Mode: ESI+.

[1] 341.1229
* 179.0706 / 1000 C10H11O3+
* 161.0600 / 993 C10H9O2+
* 143.0489 / 490 C10H7O+
* 180.0737 / 125
* 115.0528 / 102
* 162.0648 / 91
* 133.0661 / 67
* 148.0521 / 65
* 144.0493 / 58
* 120.0795 / 49
Result: Ion formula probably C16H21O8+. This ion alone may not settle the call. Confidence 0.74. Observed at 3.2 min.

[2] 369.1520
* 177.0547 / 1000 C10H9O3+
* 248.1295 / 385
* 145.0279 / 370 C9H5O2+
* 369.1529 / 330 C16H26NaO8+ precursor
* 163.0409 / 132
* 149.0596 / 76 C9H9O2+
* 249.1301 / 69
* 120.0783 / 61
* 178.0570 / 60
* 110.0696 / 57
Result: Ion formula probably C16H26NaO8+. A better scan would help confirm this. Confidence 0.84. Observed at 2.9 min.

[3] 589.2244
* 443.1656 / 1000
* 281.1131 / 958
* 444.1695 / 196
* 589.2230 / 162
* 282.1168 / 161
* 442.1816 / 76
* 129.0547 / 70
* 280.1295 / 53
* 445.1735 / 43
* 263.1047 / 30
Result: Ion formula probably C28H38NaO12+. Observed at 0.6 min.

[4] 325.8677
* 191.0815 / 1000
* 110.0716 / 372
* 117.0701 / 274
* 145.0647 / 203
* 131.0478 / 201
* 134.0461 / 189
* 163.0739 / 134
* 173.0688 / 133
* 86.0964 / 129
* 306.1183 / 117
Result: By mass alone: 117.0701 C9H9+, 86.0964 C5H12N+. Formula: undetermined. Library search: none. Observed at 3.2 min.

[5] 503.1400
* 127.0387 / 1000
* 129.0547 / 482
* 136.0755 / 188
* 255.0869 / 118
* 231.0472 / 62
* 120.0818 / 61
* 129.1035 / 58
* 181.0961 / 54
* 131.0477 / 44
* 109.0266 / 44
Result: By mass alone: 136.0755 C8H10NO+, 129.0547 C6H9O3+, 127.0387 C6H7O3+. Often a marker: 136.0755 (tyrosine immonium); isomers are possible. Formula: undetermined. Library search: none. Observed at 3.2 min.

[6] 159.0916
* 130.0646 / 1000 C9H8N+
* 117.0561 / 935
* 132.0807 / 798 C9H10N+
* 115.0546 / 632 C9H7+
* 142.0660 / 421
* 143.0725 / 249 C10H9N+•
* 116.0548 / 179
* 131.0685 / 136
* 140.0492 / 134
* 159.0896 / 115 C10H11N2+ precursor
Result: Likely formula C10H10N2 ([M+H]+, ion C10H11N2+). A better scan would help confirm this. Confidence 0.75. Observed at 0.9 min.

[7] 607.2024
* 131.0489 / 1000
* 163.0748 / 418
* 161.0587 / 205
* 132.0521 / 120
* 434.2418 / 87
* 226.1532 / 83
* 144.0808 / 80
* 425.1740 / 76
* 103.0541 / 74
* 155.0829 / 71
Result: By mass alone: 144.0808 C10H10N+, 103.0541 C8H7+. Formula: undetermined. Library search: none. Observed at 3.7 min.

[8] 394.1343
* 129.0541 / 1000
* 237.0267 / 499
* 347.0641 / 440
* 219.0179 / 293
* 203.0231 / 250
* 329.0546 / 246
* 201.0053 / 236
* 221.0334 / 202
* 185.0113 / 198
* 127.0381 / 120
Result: Ion formula probably C15H24NO11+. Observed at 2.7 min.

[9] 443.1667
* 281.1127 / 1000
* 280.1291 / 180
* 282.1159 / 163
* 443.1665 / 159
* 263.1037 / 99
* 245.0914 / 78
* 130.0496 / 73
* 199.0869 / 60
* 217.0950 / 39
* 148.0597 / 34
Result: Mass differences fit C6H10O5 to 281.1127. By mass alone: 130.0496 C5H8NO3+. Formula: undetermined. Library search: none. Observed at 0.5 min.

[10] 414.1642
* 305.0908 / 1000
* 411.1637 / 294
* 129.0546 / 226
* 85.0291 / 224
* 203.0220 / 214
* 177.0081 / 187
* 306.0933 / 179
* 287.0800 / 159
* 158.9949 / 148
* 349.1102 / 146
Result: By mass alone: 129.0546 C6H9O3+, 85.0291 C4H5O2+. Formula: undetermined. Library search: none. Observed at 3.1 min.

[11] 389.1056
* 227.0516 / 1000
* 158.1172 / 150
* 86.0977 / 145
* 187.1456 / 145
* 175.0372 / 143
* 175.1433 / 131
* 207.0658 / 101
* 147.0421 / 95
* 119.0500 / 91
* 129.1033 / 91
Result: Mass differences fit C6H10O5 to 227.0516. Formula: undetermined. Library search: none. Observed at 1.6 min.

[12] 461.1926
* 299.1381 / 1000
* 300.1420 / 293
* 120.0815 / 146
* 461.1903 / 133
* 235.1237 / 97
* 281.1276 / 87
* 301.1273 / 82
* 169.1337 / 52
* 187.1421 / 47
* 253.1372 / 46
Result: Mass differences fit C6H10O5 to 299.1381. By mass alone: 169.1337 C9H17N2O+. Formula: undetermined. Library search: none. Observed at 3.7 min.

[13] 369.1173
* 147.0438 / 1000 C9H7O2+
* 161.0602 / 476 C10H9O2+
* 165.0557 / 208
* 207.0658 / 135 C11H11O4+
* 143.0497 / 135 C10H7O+
* 148.0466 / 108
* 189.0538 / 83 C11H9O3+
* 133.0647 / 55 C9H9O+
* 141.1001 / 54
* 162.0618 / 53
Result: Ion formula probably C17H21O9+. Confidence 0.62. Observed at 1.3 min.

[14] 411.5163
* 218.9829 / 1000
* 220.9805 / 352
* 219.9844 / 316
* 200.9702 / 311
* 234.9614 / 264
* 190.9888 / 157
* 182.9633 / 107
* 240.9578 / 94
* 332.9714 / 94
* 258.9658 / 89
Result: Reads as inorganic or metal-containing ion. Confidence 0.80. Observed at 0.2 min.

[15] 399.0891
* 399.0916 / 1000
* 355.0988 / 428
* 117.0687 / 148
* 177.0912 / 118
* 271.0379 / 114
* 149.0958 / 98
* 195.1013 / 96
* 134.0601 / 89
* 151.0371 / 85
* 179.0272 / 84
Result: Mass differences fit CO2 to 355.0988. By mass alone: 149.0958 C10H13O+. Formula: undetermined. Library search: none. Observed at 1.6 min.

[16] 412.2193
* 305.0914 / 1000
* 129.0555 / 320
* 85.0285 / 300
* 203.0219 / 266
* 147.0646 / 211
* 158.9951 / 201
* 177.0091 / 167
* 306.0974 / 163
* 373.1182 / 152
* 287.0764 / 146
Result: By mass alone: 85.0285 C4H5O2+. Formula: undetermined. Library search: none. Observed at 3.2 min.

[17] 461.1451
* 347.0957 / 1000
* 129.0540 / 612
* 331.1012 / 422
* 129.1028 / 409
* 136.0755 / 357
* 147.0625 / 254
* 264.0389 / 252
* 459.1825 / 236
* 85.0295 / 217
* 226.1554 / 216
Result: By mass alone: 136.0755 C8H10NO+, 129.1028 C6H13N2O+. Often a marker: 136.0755 (tyrosine immonium); isomers are possible. Formula: undetermined. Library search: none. Observed at 3.3 min.

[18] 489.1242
* 129.0543 / 1000 C6H9O3+
* 113.0233 / 631 C5H5O3+
* 241.0702 / 517 C11H13O6+
* 127.0367 / 112
* 130.0586 / 108
* 195.0647 / 104 C10H11O4+
* 223.0578 / 74
* 176.0704 / 73
* 159.0297 / 67
* 145.0496 / 64 C6H9O4+
Result: Ion formula probably C20H25O14+. Confidence 0.64. Observed at 3.1 min.

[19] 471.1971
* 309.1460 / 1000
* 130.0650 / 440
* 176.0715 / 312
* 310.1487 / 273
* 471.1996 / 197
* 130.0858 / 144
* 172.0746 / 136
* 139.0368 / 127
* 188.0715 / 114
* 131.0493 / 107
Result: By mass alone: 130.0650 C9H8N+. Often a marker: 130.0650 (indole methylene); isomers are possible. Formula: undetermined. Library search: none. Observed at 3.1 min.

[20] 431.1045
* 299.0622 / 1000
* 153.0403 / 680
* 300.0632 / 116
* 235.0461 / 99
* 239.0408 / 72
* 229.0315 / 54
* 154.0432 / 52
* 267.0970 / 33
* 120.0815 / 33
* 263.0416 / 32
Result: Reads as siloxane background ion. Confidence 0.95. Observed at 0.5 min.

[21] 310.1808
* 131.0489 / 1000 C9H7O+
* 149.0602 / 240 C9H9O2+
* 103.0543 / 132 C8H7+
* 120.0806 / 71 C8H10N+
* 132.0530 / 68
* 129.1009 / 44
* 85.0320 / 35
* 287.1475 / 31
* 104.0594 / 31
* 185.1031 / 31
Result: Ion formula probably C20H24NO2+. Confidence 0.83. Observed at 3.5 min.

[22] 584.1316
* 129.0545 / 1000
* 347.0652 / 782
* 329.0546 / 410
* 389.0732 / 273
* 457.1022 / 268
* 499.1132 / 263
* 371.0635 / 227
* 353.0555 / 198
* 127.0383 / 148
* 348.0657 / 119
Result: By mass alone: 129.0545 C6H9O3+. Ranked ion formulas (unconfirmed): C25H27N3NaO10S+, score 0.08. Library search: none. Observed at 2.6 min.

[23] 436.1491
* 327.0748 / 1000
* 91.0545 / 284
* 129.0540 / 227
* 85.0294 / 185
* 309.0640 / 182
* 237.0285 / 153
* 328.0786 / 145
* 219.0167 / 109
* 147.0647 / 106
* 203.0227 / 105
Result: By mass alone: 91.0545 C7H7+. Often a marker: 91.0545 (benzyl or tropylium); isomers are possible. Ranked ion formulas (unconfirmed): C19H28NNaO7P+, score 0.09. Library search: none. Observed at 3.3 min.

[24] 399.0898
* 355.0998 / 1000 C14H20NaO9+
* 399.0892 / 974 C15H20NaO11+ precursor
* 313.0887 / 486 C12H18NaO8+
* 151.0358 / 238 C6H8NaO3+
* 129.0546 / 151 C6H9O3+
* 356.1034 / 120
* 227.0520 / 112 C8H12NaO6+
* 271.0412 / 88 C9H12NaO8+
* 347.0657 / 87
* 237.0272 / 85
Result: Tentatively Furaneol 4-(6-malonylglucoside), CC1=C(OC2OC(COC(=O)CC(=O)O)C(O)C(O)C2O)C(=O)C(C)O1 or a related isomer (C15H20O11, [M+Na]+). Confidence 0.55. Observed at 2.6 min.
Ranked candidates for C15H20O11 [M+Na]+: Furaneol 4-(6-malonylglucoside), CC1=C(OC2OC(COC(=O)CC(=O)O)C(O)C(O)C2O)C(=O)C(C)O1, p=0.55; CC1=C(OC2OC(COC(=O)CC(=O)O)C(O)C(O)C2O)OC(C)C1=O, p=0.09; not listed, p=0.36

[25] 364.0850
* 242.0573 / 1000 C14H10O4+•
* 229.0312 / 880 C13H9O2S+
* 213.0533 / 269
* 257.0258 / 266 C14H9O3S+
* 241.0489 / 162 C14H9O4+
* 243.0603 / 159
* 230.0344 / 142
* 214.0607 / 122
* 196.0510 / 98
* 224.0470 / 93
Result: Ion formula probably C17H18NO6S+. Confidence 0.54. Observed at 3.4 min.

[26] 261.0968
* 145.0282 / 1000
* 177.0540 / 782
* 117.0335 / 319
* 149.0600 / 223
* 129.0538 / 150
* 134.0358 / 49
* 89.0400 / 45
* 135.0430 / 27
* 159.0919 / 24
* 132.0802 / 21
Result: Mass differences fit C5H8O4 to 129.0538. Ranked ion formulas (unconfirmed): C11H17O7+, score 0.88. The first would be C11H16O7 as [M+H]+. Assuming C11H17O7+: fragment formulas: 177.0540 C10H9O3+, 149.0600 C9H9O2+, 145.0282 C9H5O2+, 129.0538 C6H9O3+, 117.0335 C8H5O+. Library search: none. Observed at 1.1 min.

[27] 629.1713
* 253.0701 / 1000 C12H13O6+
* 254.0741 / 117
* 235.0606 / 113 C12H11O5+
* 381.1181 / 95 C18H21O9+
* 211.0594 / 52 C10H11O5+
* 193.0502 / 44 C10H9O4+
* 127.0406 / 35
* 165.0558 / 34
* 207.0655 / 29
* 129.0537 / 28
Result: Ion formula probably C27H33O17+. Confidence 0.78. Observed at 3.6 min.
Ranked candidates for C27H32O17 [M+H]+: COc1cc(C(=O)OCC2(O)COC(OC3C(Oc4ccc(O)c(C(=O)O)c4)OC(CO)C(O)C3O)C2O)cc(OC)c1O, p=0.22; not listed, p=0.78

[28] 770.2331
* 399.0897 / 1000
* 129.0544 / 205 C6H9O3+
* 377.1078 / 153 C15H21O11+
* 355.1001 / 85
* 400.0929 / 61
* 231.0495 / 36
* 499.1116 / 34
* 347.0650 / 27
* 378.1120 / 27
* 389.0752 / 25
Result: Likely formula C15H20O11 ([2M+NH4]+, ion C30H44NO22+). This ion alone may not settle the call. Confidence 0.73. Observed at 2.7 min.

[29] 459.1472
* 459.1477 / 1000 C18H28NaO12+ precursor
* 313.0891 / 128 C12H18NaO8+
* 331.0991 / 79 C12H20NaO9+
* 431.1532 / 44 C17H28NaO11+
* 129.0543 / 29 C6H9O3+
* 347.0631 / 24
* 151.0369 / 23 C6H8NaO3+
* 329.0527 / 18
* 314.0937 / 16
* 183.0405 / 13
Result: Ion formula probably C18H28NaO12+. Confidence 0.65. Observed at 1.1 min.
Ranked candidates for C18H28O12 [M+Na]+: CC1=C(OC2OC(COC3OC(C)C(O)C(O)C3O)C(O)C(O)C2O)C(=O)C(C)O1 (in silico), p=0.13; not listed, p=0.87

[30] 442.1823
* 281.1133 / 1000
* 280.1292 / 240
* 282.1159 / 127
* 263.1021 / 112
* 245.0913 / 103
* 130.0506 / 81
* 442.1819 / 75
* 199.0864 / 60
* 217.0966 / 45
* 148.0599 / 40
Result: Mass differences fit C6H10O5 to 280.1292. Ranked ion formulas (unconfirmed): C20H32N3O4S2+, score 0.14. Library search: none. Observed at 0.5 min.

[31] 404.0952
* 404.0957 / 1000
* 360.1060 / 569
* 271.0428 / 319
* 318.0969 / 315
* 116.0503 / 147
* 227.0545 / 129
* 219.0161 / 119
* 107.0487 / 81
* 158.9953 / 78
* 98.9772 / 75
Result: Mass differences fit CO2 to 360.1060. Formula: undetermined. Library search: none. Observed at 3.7 min.

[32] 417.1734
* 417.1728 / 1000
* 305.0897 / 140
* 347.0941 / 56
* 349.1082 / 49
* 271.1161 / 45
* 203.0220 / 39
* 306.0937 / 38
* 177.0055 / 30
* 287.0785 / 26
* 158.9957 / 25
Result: Mass differences fit C6H10O4 to 271.1161. Formula: undetermined. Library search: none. Observed at 3.1 min.

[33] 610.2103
* 610.2104 / 1000 C26H37NNaO14+ precursor
* 504.1668 / 135 C19H31NNaO13+
* 131.0487 / 120 C9H7O+
* 477.1544 / 83
* 287.0756 / 68 C12H15O8+
* 464.1551 / 49 C22H26NO10+
* 208.0962 / 46 C11H14NO3+
* 505.1705 / 42
* 411.2634 / 40
* 163.0754 / 36 C10H11O2+
Result: Likely formula C26H37NO14 ([M+Na]+, ion C26H37NNaO14+). This ion alone may not settle the call. Confidence 0.89. Observed at 3.4 min.

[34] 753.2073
* 129.0541 / 1000 C6H9O3+
* 377.1068 / 414 C15H21O11+
* 231.0492 / 135 C9H11O7+
* 145.0491 / 134 C6H9O4+
* 127.0387 / 116 C6H7O3+
* 399.0896 / 81
* 130.0564 / 68
* 378.1136 / 63
* 159.0276 / 54
* 400.0915 / 37
Result: Ion formula probably C30H41O22+. This ion alone may not settle the call. Confidence 0.70. Observed at 2.7 min.

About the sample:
Source given for the study: food metagenome
Acquired on: maXis
Sample metadata: material: food; extract: ethanol-water; method: C18 reverse phase, positive ESI, maXis Impact HD
Data set: GFOP - Food - Plate1-26;28
